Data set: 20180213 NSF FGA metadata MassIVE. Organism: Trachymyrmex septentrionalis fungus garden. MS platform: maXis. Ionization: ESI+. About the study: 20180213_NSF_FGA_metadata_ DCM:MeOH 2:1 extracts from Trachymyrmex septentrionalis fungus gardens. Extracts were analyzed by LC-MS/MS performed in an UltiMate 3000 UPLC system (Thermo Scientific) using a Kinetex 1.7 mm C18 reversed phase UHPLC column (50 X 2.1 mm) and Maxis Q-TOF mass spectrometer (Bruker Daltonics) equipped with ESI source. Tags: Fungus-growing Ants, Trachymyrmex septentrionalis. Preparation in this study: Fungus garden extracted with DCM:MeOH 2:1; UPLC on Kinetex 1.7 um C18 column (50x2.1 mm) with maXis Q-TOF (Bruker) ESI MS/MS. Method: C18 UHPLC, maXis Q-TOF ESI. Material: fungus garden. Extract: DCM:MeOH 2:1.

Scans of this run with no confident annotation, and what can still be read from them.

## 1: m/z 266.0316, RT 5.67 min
abundant, over 50% | 224.0193 [C10H10NOS2+ (C2H2O lost)], 167.9980
less abundant, 15 to 50% | 166.9860, 162.0363 [C9H8NS+], 225.0230, 181.0061
low abundance, up to 15% | 191.0427, 136.0217 [C7H6NS+], 165.9797, 179.9914, 233.1473, 182.0050, 149.0246, 226.0255, 167.0288, 163.0443, 169.0012
Annotation: Tentatively 3-(1,3-Benzothiazol-2-ylthio)pentane-2,4-dione, CC(=O)C(Sc1nc2ccccc2s1)C(C)=O (C12H11NO2S2, [M+H]+). This scan alone may not settle the call. Confidence 0.69.
Ranked candidates for C12H11NO2S2 [M+H]+: 3-(1,3-Benzothiazol-2-ylthio)pentane-2,4-dione, CC(=O)C(Sc1nc2ccccc2s1)C(C)=O, p=0.69 | something else, p=0.31

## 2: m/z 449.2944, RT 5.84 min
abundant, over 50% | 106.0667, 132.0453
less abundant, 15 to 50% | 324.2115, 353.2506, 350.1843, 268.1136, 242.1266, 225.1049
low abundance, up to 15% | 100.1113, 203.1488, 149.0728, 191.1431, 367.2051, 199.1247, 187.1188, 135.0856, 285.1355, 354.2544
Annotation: Ion formula C27H37N4O2+; adduct and structure open. This scan alone may not settle the call.

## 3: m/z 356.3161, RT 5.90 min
abundant, over 50% | 296.2943 [C19H38NO+ (C2H4O2 lost)]
less abundant, 15 to 50% | 297.3053, 356.3139 [precursor]
low abundance, up to 15% | 338.3230, 255.2533, 298.2963, 170.1486, 282.2763 [C18H36NO+ (C3H6O2 lost)], 294.2466, 189.0967, 150.0615, 296.3368, 260.1603, 295.2837
Annotation: Ion formula probably C21H42NO3+. Confidence 0.86.

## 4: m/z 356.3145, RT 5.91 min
abundant, over 50% | 296.2935 [C19H38NO+ (C2H4O2 lost)]
less abundant, 15 to 50% | 282.2805 [C18H36NO+ (C3H6O2 lost)], 156.0889, 127.1165, 119.0572, 295.1867
low abundance, up to 15% | 297.2850, 260.0943, 280.0863, 283.2784, 203.0231, 213.0327, 143.0893, 189.0480, 114.0554 [C5H8NO2+], 244.0405, 265.2593, 165.1267 [C11H17O+]
Annotation: Ion formula probably C21H42NO3+. Confidence 0.87.

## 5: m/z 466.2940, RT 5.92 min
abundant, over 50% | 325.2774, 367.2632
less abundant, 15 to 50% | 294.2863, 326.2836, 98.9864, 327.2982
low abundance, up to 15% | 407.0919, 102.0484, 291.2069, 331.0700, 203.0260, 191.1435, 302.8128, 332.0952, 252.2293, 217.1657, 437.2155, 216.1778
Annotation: Ion formula probably C22H45NO7P+.

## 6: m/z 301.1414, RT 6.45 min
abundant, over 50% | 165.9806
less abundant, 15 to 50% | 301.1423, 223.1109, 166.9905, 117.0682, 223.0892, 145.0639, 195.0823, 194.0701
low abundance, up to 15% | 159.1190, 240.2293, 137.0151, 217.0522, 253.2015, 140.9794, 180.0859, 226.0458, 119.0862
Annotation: Ion formula probably C16H22NaO4+. Another ion of the same compound would help confirm this. Much of the strong signal is not assigned to this ion.

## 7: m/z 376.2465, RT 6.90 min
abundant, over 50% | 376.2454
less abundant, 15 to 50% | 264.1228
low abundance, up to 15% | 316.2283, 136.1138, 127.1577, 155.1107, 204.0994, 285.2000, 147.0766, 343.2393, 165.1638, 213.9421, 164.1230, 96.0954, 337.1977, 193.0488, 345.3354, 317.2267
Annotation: Ion formula probably C22H34NO4+. This scan alone may not settle the call.

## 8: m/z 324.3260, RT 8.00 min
abundant, over 50% | 242.2483 [C15H32NO+ (C6H10 lost)]
less abundant, 15 to 50% | 199.9658, 324.3225 [precursor], 243.2507
low abundance, up to 15% | 165.9784
Annotation: Likely formula C21H41NO ([M+H]+, ion C21H42NO+). This scan alone may not settle the call. Confidence 0.89.

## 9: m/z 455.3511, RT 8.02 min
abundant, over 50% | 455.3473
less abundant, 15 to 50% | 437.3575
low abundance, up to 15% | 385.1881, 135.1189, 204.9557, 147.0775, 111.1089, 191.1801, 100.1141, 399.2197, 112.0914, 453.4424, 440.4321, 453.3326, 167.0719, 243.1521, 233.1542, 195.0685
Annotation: Ion formula probably C30H47O3+.

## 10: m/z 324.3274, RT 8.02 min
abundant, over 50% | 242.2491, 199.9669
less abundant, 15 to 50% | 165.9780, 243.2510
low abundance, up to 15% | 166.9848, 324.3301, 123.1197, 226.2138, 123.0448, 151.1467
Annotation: Likely formula C21H41NO ([M+H]+, ion C21H42NO+). Much of the strong signal is not assigned to this ion.

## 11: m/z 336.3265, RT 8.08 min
abundant, over 50% | 100.0754 [C5H10NO+], 336.3247 [precursor], 256.2629 [C16H34NO+ (C6H8 lost)]
less abundant, 15 to 50% | 170.1592, 142.1200, 101.0835
low abundance, up to 15% | 256.2291, 198.1842 [C12H24NO+], 136.1248, 167.1416 [C11H19O+], 121.0647 [C8H9O+], 112.0730, 165.0906, 121.1001 [C9H13+], 139.1405, 153.1242, 180.1834, 137.0814
Annotation: Tentatively the lipid FA 22:2 amide (C22H41NO, [M+H]+). This scan alone may not settle the call. Confidence 0.60.

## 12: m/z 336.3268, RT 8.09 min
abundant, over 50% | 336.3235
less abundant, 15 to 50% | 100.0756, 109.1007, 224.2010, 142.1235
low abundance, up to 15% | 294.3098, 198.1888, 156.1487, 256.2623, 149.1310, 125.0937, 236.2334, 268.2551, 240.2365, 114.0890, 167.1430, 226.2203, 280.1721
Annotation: Ion formula probably C22H42NO+. This scan alone may not settle the call.

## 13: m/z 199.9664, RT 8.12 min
abundant, over 50% | 166.9855, 165.9778 [C7H4NS2+ (H2S lost)]
less abundant, 15 to 50% | 167.9954
low abundance, up to 15% | 199.9685, 167.9750, 112.9319, 168.9855, 130.0371, 112.9545, 139.9702, 138.9832, 108.0121, 133.0569, 113.0568, 124.0032, 102.9479, 169.8892
Annotation: Ion formula probably C7H6NS3+. This spectrum alone may not be enough to confirm it. Confidence 0.66.
Ranked candidates for C7H5NS3 [M+H]+: 2-(disulfanyl)-1,3-benzothiazole, SSc1nc2ccccc2s1, p=0.24 | something else, p=0.76

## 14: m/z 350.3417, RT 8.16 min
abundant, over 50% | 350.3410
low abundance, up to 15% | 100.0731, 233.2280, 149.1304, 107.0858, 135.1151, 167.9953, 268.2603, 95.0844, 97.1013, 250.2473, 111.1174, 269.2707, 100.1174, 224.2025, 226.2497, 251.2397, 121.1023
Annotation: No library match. No confident formula. By mass alone: 111.1174 C8H15+, 107.0858 C8H11+, 97.1013 C7H13+.

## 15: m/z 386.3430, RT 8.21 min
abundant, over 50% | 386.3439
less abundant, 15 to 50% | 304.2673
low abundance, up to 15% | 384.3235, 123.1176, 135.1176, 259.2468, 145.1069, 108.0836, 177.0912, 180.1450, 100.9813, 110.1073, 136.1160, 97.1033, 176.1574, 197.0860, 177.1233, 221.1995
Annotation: Ion formula probably C26H44NO+. This scan alone may not settle the call.

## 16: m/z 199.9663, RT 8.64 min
abundant, over 50% | 166.9841, 165.9779 [C7H4NS2+ (H2S lost)]
less abundant, 15 to 50% | 168.9802
low abundance, up to 15% | 167.9871, 96.9382, 130.0378, 107.9994
Annotation: Ion formula probably C7H6NS3+. This scan alone may not settle the call. Confidence 0.68.

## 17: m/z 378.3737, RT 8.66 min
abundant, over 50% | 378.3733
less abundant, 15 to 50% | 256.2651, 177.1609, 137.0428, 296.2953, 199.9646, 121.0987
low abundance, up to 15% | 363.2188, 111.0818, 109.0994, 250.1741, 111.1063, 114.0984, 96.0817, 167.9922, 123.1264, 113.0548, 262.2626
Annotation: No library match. No confident formula. By mass alone: 96.0817 C6H10N+.

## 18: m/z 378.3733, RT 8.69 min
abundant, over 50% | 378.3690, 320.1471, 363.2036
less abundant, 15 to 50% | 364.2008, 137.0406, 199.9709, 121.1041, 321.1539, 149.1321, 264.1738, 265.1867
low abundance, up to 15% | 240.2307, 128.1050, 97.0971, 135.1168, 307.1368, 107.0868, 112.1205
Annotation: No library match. No confident formula. By mass alone: 149.1321 C11H17+, 135.1168 C10H15+.

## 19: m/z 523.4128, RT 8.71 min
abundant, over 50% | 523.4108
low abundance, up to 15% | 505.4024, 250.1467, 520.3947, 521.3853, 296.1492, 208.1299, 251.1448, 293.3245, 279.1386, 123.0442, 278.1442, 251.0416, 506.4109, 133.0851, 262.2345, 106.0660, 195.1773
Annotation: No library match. No confident formula. Precursor loses H2O to 505.4024. By mass alone: 106.0660 C7H8N+.

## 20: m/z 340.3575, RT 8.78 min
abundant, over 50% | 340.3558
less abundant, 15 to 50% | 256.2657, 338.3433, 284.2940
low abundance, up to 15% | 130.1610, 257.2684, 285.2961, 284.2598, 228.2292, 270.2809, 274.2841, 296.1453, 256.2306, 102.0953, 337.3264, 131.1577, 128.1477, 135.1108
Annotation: Ion formula probably C22H46NO+. This scan alone may not settle the call.

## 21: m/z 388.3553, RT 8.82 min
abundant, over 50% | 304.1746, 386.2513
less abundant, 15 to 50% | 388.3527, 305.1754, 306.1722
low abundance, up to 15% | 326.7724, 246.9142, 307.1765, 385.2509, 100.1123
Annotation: Ion formula probably C26H46NO+. This scan alone may not settle the call. Much of the strong signal is not assigned to this ion.

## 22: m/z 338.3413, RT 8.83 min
abundant, over 50% | 256.2641 [C16H34NO+ (C6H10 lost)]
less abundant, 15 to 50% | 338.3453, 257.2693
low abundance, up to 15% | 284.2937 [C18H38NO+ (C4H6 lost)], 158.1566, 123.1190, 167.9940
Annotation: Likely formula C22H43NO ([M+H]+, ion C22H44NO+). This scan alone may not settle the call. Confidence 0.87.
Ranked candidates for C22H43NO [M+H]+: N-cyclohexylhexadecanamide, CCCCCCCCCCCCCCCC(=O)NC1CCCCC1, p=0.31 | something else, p=0.69

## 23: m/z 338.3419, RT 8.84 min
abundant, over 50% | 256.2648 [C16H34NO+ (C6H10 lost)]
less abundant, 15 to 50% | 338.3412 [precursor]
low abundance, up to 15% | 257.2728, 256.2256, 190.1215
Annotation: Ion formula probably C22H44NO+. Likely class: Fatty Acyls. Confidence 0.81.
Ranked candidates for C22H43NO [M+H]+: N-cyclohexylhexadecanamide, CCCCCCCCCCCCCCCC(=O)NC1CCCCC1, p=0.19 | something else, p=0.81

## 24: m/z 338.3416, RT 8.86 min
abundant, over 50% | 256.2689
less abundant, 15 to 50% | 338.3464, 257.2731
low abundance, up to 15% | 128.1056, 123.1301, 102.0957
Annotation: Ion formula C22H44NO+; adduct and structure open. Much of the strong signal is not assigned to this ion.

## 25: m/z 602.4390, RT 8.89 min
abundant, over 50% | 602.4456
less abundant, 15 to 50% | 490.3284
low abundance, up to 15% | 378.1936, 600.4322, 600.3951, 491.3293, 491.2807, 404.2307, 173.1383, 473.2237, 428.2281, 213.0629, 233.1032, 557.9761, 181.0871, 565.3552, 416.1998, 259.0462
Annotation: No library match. No confident formula. By mass alone: 173.1383 C7H17N4O+.
